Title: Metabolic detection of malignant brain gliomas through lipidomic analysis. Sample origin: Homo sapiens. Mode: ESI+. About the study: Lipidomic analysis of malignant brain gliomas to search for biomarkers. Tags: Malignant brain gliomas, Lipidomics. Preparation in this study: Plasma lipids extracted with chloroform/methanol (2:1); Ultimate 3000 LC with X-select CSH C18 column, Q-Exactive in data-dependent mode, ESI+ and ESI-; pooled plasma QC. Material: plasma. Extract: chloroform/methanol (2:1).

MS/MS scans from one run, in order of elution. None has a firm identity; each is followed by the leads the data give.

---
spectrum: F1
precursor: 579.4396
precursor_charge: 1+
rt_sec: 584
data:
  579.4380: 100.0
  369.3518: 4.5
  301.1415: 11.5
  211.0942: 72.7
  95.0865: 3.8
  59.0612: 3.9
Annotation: Likely formula C36H60O4 ([M+Na]+, ion C36H60NaO4+). Class: Steroids and steroid derivatives. (p = 0.78).
Annotated peaks: 95.0865 = C7H11+ | 211.0942 = C9H16NaO4+ | 301.1415 = C16H22NaO4+ | 579.4380 = C36H60NaO4+ (precursor)
Ranked candidates for C36H60O4 [M+Na]+: CC(C)CCCC(C)C1CCC2C3CC=C4CC(OC(=O)CCCCCCCC(=O)O)CCC4(C)C3CCC12C 0.46 | COC(=O)CC(CC(C)C)C(=O)OC1CCC2(C)C(=CCC3C2CCC2(C)C(C(C)CCCC(C)C)CCC32)C1 0.06 | not listed 0.48

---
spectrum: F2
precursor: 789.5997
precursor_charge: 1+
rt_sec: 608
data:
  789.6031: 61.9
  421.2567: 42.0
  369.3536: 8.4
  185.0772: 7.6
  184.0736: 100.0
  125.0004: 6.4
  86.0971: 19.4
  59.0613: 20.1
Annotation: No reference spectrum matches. No formula scored well. Small ions: 86.0971 C5H12N+, 59.0613 C2H7N2+.

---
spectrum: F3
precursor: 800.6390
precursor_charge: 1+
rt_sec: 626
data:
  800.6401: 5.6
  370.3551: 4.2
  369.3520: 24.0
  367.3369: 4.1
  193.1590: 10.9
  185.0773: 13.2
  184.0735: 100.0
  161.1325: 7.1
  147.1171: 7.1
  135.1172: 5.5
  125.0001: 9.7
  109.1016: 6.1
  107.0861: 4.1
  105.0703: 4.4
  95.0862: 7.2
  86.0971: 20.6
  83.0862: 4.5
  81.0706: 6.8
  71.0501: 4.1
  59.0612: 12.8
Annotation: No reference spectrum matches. No formula scored well. Small ions: 161.1325 C12H17+, 147.1171 C11H15+, 135.1172 C10H15+, 109.1016 C8H13+, 95.0862 C7H11+, 86.0971 C5H12N+, 81.0706 C6H9+, 59.0612 C2H7N2+.

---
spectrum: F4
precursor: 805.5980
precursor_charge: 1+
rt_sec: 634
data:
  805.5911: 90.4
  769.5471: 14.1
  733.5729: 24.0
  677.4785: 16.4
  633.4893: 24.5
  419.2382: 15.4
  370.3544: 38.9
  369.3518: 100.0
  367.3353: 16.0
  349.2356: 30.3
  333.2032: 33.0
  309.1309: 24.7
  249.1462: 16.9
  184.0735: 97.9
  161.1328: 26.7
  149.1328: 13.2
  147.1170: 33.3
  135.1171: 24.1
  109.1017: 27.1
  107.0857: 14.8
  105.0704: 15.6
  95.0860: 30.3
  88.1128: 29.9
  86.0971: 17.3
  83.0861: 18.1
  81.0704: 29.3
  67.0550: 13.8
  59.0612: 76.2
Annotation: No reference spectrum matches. No formula scored well. Small ions: 161.1328 C12H17+, 149.1328 C11H17+, 147.1170 C11H15+, 135.1171 C10H15+, 109.1017 C8H13+, 107.0857 C8H11+, 105.0704 C8H9+, 95.0860 C7H11+, 88.1128 C5H14N+, 86.0971 C5H12N+, 83.0861 C6H11+, 81.0704 C6H9+, 67.0550 C5H7+, 59.0612 C2H7N2+.

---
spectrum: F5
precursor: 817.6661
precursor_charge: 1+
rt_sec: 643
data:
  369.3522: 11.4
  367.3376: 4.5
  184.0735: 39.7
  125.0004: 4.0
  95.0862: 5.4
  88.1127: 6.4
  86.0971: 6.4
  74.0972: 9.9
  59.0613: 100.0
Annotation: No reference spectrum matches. No formula scored well. Small ions: 95.0862 C7H11+, 88.1127 C5H14N+, 86.0971 C5H12N+, 74.0972 C4H12N+, 59.0613 C2H7N2+.

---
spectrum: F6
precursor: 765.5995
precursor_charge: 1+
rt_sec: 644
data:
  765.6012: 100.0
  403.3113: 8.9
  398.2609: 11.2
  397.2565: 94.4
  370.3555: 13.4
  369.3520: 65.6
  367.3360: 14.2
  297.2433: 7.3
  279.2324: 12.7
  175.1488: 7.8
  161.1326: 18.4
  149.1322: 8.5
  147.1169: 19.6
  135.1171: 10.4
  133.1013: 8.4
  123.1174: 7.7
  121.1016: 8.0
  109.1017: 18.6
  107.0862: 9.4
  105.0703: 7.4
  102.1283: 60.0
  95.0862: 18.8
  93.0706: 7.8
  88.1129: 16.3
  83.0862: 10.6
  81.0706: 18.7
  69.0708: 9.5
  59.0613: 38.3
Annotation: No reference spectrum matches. No formula scored well. Small ions: 161.1326 C12H17+, 147.1169 C11H15+, 135.1171 C10H15+, 133.1013 C10H13+, 123.1174 C9H15+, 121.1016 C9H13+, 109.1017 C8H13+, 107.0862 C8H11+, 105.0703 C8H9+, 102.1283 C6H16N+, 95.0862 C7H11+, 93.0706 C7H9+, 88.1129 C5H14N+, 83.0862 C6H11+, 81.0706 C6H9+, 69.0708 C5H9+, 59.0613 C2H7N2+.

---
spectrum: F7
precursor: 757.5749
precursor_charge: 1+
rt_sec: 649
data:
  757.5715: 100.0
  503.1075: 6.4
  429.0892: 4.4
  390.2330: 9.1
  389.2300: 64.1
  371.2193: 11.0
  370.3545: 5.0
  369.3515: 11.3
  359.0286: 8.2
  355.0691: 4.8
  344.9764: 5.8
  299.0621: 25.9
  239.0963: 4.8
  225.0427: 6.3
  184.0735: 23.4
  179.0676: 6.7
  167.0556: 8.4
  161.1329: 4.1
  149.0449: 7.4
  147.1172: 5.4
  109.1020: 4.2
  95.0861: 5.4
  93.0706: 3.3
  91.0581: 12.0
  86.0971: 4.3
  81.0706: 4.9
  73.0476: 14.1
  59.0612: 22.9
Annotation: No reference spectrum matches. No formula scored well. Small ions: 161.1329 C12H17+, 147.1172 C11H15+, 109.1020 C8H13+, 95.0861 C7H11+, 93.0706 C7H9+, 86.0971 C5H12N+, 81.0706 C6H9+, 59.0612 C2H7N2+.

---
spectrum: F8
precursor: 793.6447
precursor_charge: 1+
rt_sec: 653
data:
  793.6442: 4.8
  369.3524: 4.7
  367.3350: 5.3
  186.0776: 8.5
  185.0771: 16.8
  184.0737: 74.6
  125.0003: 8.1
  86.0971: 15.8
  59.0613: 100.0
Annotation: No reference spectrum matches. No formula scored well. Small ions: 86.0971 C5H12N+, 59.0613 C2H7N2+.

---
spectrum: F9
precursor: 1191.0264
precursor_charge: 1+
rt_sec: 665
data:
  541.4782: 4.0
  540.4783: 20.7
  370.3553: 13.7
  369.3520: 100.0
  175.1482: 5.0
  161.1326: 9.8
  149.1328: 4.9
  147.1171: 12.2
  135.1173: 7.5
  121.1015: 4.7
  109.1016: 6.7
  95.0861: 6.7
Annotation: Likely formula C38H66O4 ([2M+NH4]+, ion C76H136NO8+). Class: Steroids and steroid derivatives. Another ion of the same compound would help confirm this. (p = 0.80).
Annotated peaks: 95.0861 = C7H11+ | 109.1016 = C8H13+ | 121.1015 = C9H13+ | 135.1173 = C10H15+ | 147.1171 = C11H15+ | 149.1328 = C11H17+ | 161.1326 = C12H17+ | 175.1482 = C13H19+ | 369.3520 = C27H45+

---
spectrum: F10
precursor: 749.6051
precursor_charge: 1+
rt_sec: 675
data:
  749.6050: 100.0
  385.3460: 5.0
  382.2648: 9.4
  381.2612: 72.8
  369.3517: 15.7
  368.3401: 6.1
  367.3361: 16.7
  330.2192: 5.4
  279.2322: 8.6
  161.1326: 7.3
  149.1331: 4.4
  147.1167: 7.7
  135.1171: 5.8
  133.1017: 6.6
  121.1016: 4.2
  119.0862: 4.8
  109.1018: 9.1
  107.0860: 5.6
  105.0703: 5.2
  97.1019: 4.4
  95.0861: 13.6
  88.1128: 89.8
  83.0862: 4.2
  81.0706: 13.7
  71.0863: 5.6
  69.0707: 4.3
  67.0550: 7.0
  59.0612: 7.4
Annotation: Likely formula C47H82O5 ([M+Na]+, ion C47H82NaO5+). Another ion of the same compound would help confirm this. (p = 0.72).
Annotated peaks: 67.0550 = C5H7+ | 69.0707 = C5H9+ | 71.0863 = C5H11+ | 81.0706 = C6H9+ | 83.0862 = C6H11+ | 95.0861 = C7H11+ | 97.1019 = C7H13+ | 105.0703 = C8H9+ | 107.0860 = C8H11+ | 109.1018 = C8H13+ | 119.0862 = C9H11+ | 121.1016 = C9H13+ | 133.1017 = C10H13+ | 135.1171 = C10H15+ | 147.1167 = C11H15+ | 149.1331 = C11H17+ | 161.1326 = C12H17+ | 749.6050 = C47H82NaO5+ (precursor)

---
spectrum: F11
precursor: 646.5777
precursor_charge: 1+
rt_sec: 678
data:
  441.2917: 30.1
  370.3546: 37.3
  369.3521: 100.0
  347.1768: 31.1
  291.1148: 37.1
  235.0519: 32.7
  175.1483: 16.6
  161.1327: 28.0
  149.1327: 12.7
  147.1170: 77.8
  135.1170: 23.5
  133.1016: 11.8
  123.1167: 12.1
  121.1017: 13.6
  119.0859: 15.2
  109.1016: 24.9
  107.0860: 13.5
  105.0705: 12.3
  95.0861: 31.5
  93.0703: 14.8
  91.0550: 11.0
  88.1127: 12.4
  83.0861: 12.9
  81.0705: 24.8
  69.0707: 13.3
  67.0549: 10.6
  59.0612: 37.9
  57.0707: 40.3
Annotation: Likely formula C41H72O4 ([M+NH4]+, ion C41H76NO4+). (p = 0.83).
Annotated peaks: 57.0707 = C4H9+ | 67.0549 = C5H7+ | 69.0707 = C5H9+ | 81.0705 = C6H9+ | 83.0861 = C6H11+ | 91.0550 = C7H7+ | 93.0703 = C7H9+ | 95.0861 = C7H11+ | 105.0705 = C8H9+ | 107.0860 = C8H11+ | 109.1016 = C8H13+ | 119.0859 = C9H11+ | 121.1017 = C9H13+ | 123.1167 = C9H15+ | 133.1016 = C10H13+ | 135.1170 = C10H15+ | 147.1170 = C11H15+ | 149.1327 = C11H17+ | 161.1327 = C12H17+ | 175.1483 = C13H19+ | 369.3521 = C27H45+

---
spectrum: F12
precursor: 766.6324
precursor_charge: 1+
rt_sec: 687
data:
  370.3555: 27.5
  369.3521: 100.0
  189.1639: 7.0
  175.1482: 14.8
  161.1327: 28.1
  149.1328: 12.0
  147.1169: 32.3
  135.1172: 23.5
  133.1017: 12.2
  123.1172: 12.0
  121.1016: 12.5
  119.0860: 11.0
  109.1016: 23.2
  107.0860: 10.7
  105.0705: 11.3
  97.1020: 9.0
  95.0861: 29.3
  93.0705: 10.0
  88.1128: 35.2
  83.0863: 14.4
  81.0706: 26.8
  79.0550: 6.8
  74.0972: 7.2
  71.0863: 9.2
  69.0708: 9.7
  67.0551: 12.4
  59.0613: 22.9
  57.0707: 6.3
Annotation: Best ion formula, uncertain: C47H85NNaO5+. Another ion of the same compound would help confirm this. (p = 0.65).
Annotated peaks: 57.0707 = C4H9+ | 67.0551 = C5H7+ | 69.0708 = C5H9+ | 71.0863 = C5H11+ | 74.0972 = C4H12N+ | 79.0550 = C6H7+ | 81.0706 = C6H9+ | 83.0863 = C6H11+ | 88.1128 = C5H14N+ | 93.0705 = C7H9+ | 95.0861 = C7H11+ | 97.1020 = C7H13+ | 105.0705 = C8H9+ | 107.0860 = C8H11+ | 109.1016 = C8H13+ | 119.0860 = C9H11+ | 121.1016 = C9H13+ | 123.1172 = C9H15+ | 133.1017 = C10H13+ | 135.1172 = C10H15+ | 147.1169 = C11H15+ | 149.1328 = C11H17+ | 161.1327 = C12H17+ | 175.1482 = C13H19+ | 189.1639 = C14H21+

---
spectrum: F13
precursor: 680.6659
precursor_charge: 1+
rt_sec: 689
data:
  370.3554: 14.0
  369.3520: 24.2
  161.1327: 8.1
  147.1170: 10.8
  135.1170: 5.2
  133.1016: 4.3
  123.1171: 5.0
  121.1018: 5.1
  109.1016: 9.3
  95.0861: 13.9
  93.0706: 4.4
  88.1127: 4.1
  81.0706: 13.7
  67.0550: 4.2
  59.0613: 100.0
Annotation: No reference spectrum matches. Candidate ion formulas, none certain: C42H86N3O3+, score 0.32. Small ions: 161.1327 C12H17+, 147.1170 C11H15+, 135.1170 C10H15+, 123.1171 C9H15+, 121.1018 C9H13+, 109.1016 C8H13+, 95.0861 C7H11+, 81.0706 C6H9+, 59.0613 C2H7N2+.

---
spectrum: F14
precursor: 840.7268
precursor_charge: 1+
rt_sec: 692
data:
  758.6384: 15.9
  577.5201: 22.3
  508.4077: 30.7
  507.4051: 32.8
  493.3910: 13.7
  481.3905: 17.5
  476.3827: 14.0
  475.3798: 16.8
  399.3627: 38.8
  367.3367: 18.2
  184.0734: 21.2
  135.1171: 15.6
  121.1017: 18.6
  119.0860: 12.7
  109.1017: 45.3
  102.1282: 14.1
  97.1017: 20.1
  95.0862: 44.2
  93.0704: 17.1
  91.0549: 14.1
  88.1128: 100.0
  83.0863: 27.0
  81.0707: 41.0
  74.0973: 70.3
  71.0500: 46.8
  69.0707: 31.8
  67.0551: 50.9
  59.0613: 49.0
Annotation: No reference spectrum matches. No formula scored well. Small ions: 135.1171 C10H15+, 121.1017 C9H13+, 119.0860 C9H11+, 109.1017 C8H13+, 102.1282 C6H16N+, 97.1017 C7H13+, 95.0862 C7H11+, 93.0704 C7H9+, 91.0549 C7H7+, 88.1128 C5H14N+, 83.0863 C6H11+, 81.0707 C6H9+, 74.0973 C4H12N+, 71.0500 C4H7O+, 69.0707 C5H9+, 67.0551 C5H7+, 59.0613 C2H7N2+.

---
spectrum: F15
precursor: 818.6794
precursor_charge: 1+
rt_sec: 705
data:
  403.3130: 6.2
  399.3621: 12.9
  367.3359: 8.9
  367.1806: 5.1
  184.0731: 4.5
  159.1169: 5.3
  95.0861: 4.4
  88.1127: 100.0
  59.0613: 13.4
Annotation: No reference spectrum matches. No formula scored well. Small ions: 159.1169 C12H15+, 88.1127 C5H14N+, 59.0613 C2H7N2+.
